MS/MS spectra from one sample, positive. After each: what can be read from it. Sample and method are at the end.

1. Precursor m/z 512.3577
strong (>30%): 512.358 [C28H50NO7+ (precursor)] 104.107 [C5H14NO+]
medium (5-30%): 215.180 [C16H23+] 93.070 [C7H9+] 145.101 [C11H13+] 132.102 [C6H14NO2+] 257.190 [C18H25O+] 131.085 [C10H11+] 95.086 [C7H11+] 173.133 [C13H17+] 81.070 [C6H9+] 159.116 [C12H15+] 133.101 [C10H13+] 119.085 [C9H11+] 65.942 67.055 [C5H7+] 105.070 [C8H9+] 229.195 [C17H25+] 147.117 [C11H15+] 107.086 [C8H11+] 79.055 [C6H7+] 161.133 [C12H17+] 239.179 [C18H23+] 91.055 [C7H7+] 121.101 [C9H13+] 216.183 117.070 [C9H9+] 258.193 213.164 [C16H21+] 349.237 [C21H33O4+] 183.117 [C14H15+] 135.117 [C10H15+] 175.148 [C13H19+] 197.133 [C15H17+] 56.929 129.070 [C10H9+]
Annotation?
Tentatively LDGCC 18:3, CCC=CCC=CCC=CCCCCCCCC(=O)OCC(O)COC(OCC[N+](C)(C)C)C(=O)[O-] or a related isomer (C28H49NO7, [M+H]+). Confidence 0.69. Observed at 1268 s.

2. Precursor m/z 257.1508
strong (>30%): 239.179 257.151 [C15H22NaO2+ (precursor)] 213.164
medium (5-30%): 173.132 [C13H17+ (loss of C2H5NaO2)] 229.195 215.179 183.117 [C14H15+ (loss of CH7NaO2)] 169.101 [C13H13+ (loss of C2H9NaO2)] 197.132 [C15H17+ (loss of H5NaO2)] 145.101 [C11H13+] 240.183 131.086 [C10H11+] 157.101 [C12H13+] 171.117 [C13H15+ (loss of C2H7NaO2)] 161.133 [C12H17+ (loss of C3H5NaO2)] 159.117 [C12H15+ (loss of C3H7NaO2)] 129.070 [C10H9+] 201.128 [C14H17O+ (loss of CH5NaO)] 187.111 [C13H15O+ (loss of C2H7NaO)] 95.086 [C7H11+] 215.144 [C15H19O+ (loss of H3NaO)] 109.101 [C8H13+] 81.070 [C6H9+] 143.085 [C11H11+] 173.096 [C12H13O+ (loss of C3H9NaO)] 119.085 [C9H11+] 117.070 [C9H9+] 187.148 [C14H19+ (loss of CH3NaO2)] 133.101 [C10H13+] 185.132 [C14H17+ (loss of CH5NaO2)] 211.148 121.101 [C9H13+] 141.070 [C11H9+] 67.055 [C5H7+] 105.070 [C8H9+] 147.117 [C11H15+]
Identity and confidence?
Likely formula C15H22O2 ([M+Na]+, ion C15H22NaO2+). Confidence 0.73. Observed at 1268 s.
Structure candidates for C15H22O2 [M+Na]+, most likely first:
34% Polygodial, CC1(C)CCCC2(C)C(C=O)C(C=O)=CCC12
3% Zizanoic acid, C=C1C2CCC(C(=O)O)C23CCC(C3)C1(C)C
3% CC1CCC2C(C(=O)O)=CC3CC(C)(C)CC132
60% something else

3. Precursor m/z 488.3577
strong (>30%): 488.358 [C26H50NO7+ (precursor)] 104.107 [C5H14NO+]
medium (5-30%): 132.102 [C6H14NO2+]
weak (<5%): 64.946 86.097 60.081 64.943 105.110
Best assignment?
Likely CCCCCCC=CCCCCCCCC(=O)OCC(O)COC(OCC[N+](C)(C)C)C(=O)[O-] or a close isomer (C26H49NO7, [M+H]+). Confidence 0.77. Observed at 1268 s.
Structure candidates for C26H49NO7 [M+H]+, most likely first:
77% CCCCCCC=CCCCCCCCC(=O)OCC(O)COC(OCC[N+](C)(C)C)C(=O)[O-]
23% something else

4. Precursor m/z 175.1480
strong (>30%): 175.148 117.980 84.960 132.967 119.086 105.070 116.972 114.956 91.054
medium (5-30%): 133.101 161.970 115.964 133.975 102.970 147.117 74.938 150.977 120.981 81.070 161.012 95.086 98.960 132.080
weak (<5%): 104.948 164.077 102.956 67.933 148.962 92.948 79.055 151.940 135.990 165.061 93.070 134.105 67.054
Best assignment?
Tentative composition C13H19+. Much of the strong signal is not assigned to this ion. Observed at 1268 s.

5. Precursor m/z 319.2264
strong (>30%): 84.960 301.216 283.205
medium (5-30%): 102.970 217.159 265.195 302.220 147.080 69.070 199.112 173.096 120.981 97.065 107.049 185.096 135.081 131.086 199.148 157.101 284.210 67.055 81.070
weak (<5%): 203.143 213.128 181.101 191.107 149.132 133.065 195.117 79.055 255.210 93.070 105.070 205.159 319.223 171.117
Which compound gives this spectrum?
Ion formula C20H31O3+; adduct and structure open. Observed at 1269 s.

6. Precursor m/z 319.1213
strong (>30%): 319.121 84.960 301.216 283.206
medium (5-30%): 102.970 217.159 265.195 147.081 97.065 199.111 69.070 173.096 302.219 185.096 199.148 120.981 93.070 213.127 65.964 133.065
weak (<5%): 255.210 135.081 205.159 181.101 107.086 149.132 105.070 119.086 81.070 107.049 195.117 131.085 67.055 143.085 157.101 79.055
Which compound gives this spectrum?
Low-mass fragments fit 97.065 C6H9O+, 93.070 C7H9+, 69.070 C5H9+. Observed at 1269 s.

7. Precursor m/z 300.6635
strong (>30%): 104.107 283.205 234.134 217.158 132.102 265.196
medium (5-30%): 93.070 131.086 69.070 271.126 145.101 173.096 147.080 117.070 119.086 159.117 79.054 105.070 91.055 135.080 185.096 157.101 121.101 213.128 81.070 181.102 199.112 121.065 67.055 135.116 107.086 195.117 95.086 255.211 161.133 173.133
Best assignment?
Low-mass fragments fit 95.086 C7H11+, 93.070 C7H9+, 91.055 C7H7+, 81.070 C6H9+, 79.054 C6H7+, 69.070 C5H9+, 67.055 C5H7+. Commonly read as 91.055 (benzyl or tropylium), though other structures fit. Observed at 1269 s.

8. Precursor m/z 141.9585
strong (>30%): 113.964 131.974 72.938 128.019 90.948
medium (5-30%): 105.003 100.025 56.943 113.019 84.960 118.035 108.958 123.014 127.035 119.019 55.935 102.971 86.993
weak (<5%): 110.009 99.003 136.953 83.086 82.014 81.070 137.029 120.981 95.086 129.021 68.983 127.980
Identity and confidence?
Reads as iron adduct ion (FeC3H4NO2+). Confidence 0.93. Observed at 1270 s.

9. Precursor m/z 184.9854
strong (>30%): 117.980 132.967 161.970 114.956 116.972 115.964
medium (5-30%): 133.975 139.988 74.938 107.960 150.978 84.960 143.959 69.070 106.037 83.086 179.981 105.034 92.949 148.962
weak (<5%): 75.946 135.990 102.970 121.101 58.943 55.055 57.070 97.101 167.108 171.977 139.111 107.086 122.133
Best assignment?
Likely inorganic or metal-containing ion. Confidence 0.80. Observed at 1270 s.

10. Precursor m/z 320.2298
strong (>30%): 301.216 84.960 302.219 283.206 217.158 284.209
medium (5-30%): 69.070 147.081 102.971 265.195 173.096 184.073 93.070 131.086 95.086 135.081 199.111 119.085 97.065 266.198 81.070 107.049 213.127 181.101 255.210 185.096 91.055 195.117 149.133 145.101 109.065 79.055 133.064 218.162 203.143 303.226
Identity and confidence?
Ion formula C20H31O3+; adduct and structure open. The selected precursor is its M+1 isotope peak. Confidence 0.97. Observed at 1271 s.

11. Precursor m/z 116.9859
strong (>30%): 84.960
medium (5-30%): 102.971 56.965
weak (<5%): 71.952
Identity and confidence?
Likely inorganic or metal-containing ion. Confidence 0.80. Observed at 1271 s.

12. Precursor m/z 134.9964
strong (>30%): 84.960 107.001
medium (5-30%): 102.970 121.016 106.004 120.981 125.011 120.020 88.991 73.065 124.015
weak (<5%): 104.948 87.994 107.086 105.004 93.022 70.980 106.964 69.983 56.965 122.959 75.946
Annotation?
Likely metal adduct ion. Confidence 0.83. Observed at 1271 s.

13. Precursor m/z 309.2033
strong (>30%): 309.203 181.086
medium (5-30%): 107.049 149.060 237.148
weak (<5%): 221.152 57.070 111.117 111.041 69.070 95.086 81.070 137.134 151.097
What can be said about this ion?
Likely formula C16H30O4 ([M+Na]+, ion C16H30NaO4+). Observed at 1271 s.

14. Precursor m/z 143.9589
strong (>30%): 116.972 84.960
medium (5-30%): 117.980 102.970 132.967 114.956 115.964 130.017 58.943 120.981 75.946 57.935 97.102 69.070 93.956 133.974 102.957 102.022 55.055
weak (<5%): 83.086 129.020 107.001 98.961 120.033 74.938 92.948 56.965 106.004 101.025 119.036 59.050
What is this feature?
Likely inorganic or metal-containing ion. Confidence 0.80. Observed at 1272 s.

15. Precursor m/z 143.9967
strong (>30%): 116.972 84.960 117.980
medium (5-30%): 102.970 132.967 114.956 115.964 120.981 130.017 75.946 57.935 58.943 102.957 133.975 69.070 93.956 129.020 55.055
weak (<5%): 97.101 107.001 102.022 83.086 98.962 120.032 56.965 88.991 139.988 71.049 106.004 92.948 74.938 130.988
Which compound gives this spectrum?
Likely inorganic or metal-containing ion. Confidence 0.80. Observed at 1272 s.

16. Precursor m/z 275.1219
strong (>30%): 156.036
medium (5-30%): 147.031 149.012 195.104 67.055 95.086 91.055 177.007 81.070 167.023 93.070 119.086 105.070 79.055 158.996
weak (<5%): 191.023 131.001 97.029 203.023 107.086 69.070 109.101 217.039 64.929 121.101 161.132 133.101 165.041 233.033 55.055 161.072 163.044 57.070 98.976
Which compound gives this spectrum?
Tentative formulas, best first: C15H19N2OS+ (54% of fragment height). Low-mass fragments fit 119.086 C9H11+, 105.070 C8H9+, 95.086 C7H11+, 93.070 C7H9+, 91.055 C7H7+, 81.070 C6H9+, 79.055 C6H7+, 67.055 C5H7+. Observed at 1273 s.

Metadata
Organism or sample type: Pavona decussata
Mass spectrometer: ThermoTM Q-ExactiveTM mass spectrometer
Preparation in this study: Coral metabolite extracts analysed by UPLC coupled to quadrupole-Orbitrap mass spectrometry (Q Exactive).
Material: coral
Project: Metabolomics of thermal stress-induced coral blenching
